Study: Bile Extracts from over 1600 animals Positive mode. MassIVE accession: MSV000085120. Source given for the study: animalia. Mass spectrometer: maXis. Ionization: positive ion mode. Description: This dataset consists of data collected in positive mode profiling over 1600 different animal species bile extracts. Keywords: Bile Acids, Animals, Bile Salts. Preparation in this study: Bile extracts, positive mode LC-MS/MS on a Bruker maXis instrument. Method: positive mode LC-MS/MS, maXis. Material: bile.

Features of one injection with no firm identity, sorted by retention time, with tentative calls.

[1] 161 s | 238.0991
125.017 100 C7H6Cl+ chlorobenzyl
126.020 10
127.014 28
128.061 8
129.071 6 C10H9+
141.001 4
144.094 8
151.032 15 C9H8Cl+
152.029 9
153.073 6
154.079 9
163.035 19
165.018 6
165.028 7
167.008 6
179.064 26 C11H12Cl+
181.064 9
189.047 7 C12H10Cl+
207.058 6 C12H12ClO+
220.090 13 C13H15ClN+
222.086 6
Likely Ketamine, CNC1(c2ccccc2Cl)CCCCC1=O (C13H16ClNO, [M+H]+). Likely class: Benzene and substituted derivatives.
Structure candidates for C13H16ClNO [M+H]+, most likely first: Ketamine, CNC1(c2ccccc2Cl)CCCCC1=O (0.83) | 1-(2-chlorophenyl)-2-methyliminocyclohexan-1-ol, CN=C1CCCCC1(O)c1ccccc1Cl (0.05) | none of these (0.12)

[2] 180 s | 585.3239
98.096 9 C6H12N+
127.087 18 C6H11N2O+
155.082 58 C7H11N2O2+
155.118 17 C8H15N2O+
157.069 8
157.097 17 C7H13N2O2+
175.073 32
183.186 48 C11H23N2+
184.192 9
185.095 34
193.083 19
197.072 7 C12H9N2O+
211.181 80 C12H23N2O+
212.175 9
214.120 18 C9H16N3O3+
224.107 14 C15H14NO+
239.179 31 C18H23+
240.182 8
242.113 42
250.193 8 C14H24N3O+
254.115 22 C11H16N3O4+
272.105 9 C14H14N3O3+
272.125 11 C11H18N3O5+
278.181 9 C10H24N5O4+
280.165 7
290.082 20 C18H12NO3+
290.135 100 C11H20N3O6+
291.133 24
296.198 35 C15H26N3O3+
311.133 13
329.149 17 C13H21N4O6+
347.094 7 C10H15N6O8+
347.155 49
348.145 9 C18H22NO6+
480.279 9
585.325 16 precursor
Likely formula C26H44N6O9 ([M+H]+, ion C26H45N6O9+). A better scan would help confirm this.

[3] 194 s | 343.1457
133.066 3 C9H9O+
208.114 9
212.054 6 C13H10NS+
222.092 10 C15H12NO+
223.094 2
224.105 2
225.059 11
226.040 2
226.067 7
228.052 2
238.069 5 C15H12NS+
239.078 4
240.047 37 C14H10NOS+
241.053 21
242.056 4
254.061 14
255.071 13
256.077 7
257.058 2
265.115 3
266.060 2
267.073 2
268.081 6 C16H14NOS+
270.054 5
280.079 12 C17H14NOS+
281.016 2
281.085 21
282.087 4
283.077 2
295.180 9 C19H23N2O+
296.183 2
298.088 9 C17H16NO2S+
299.088 2 C16H15N2O2S+
312.131 6
326.141 2
343.145 100 precursor
Likely formula C19H22N2O2S ([M+H]+, ion C19H23N2O2S+).
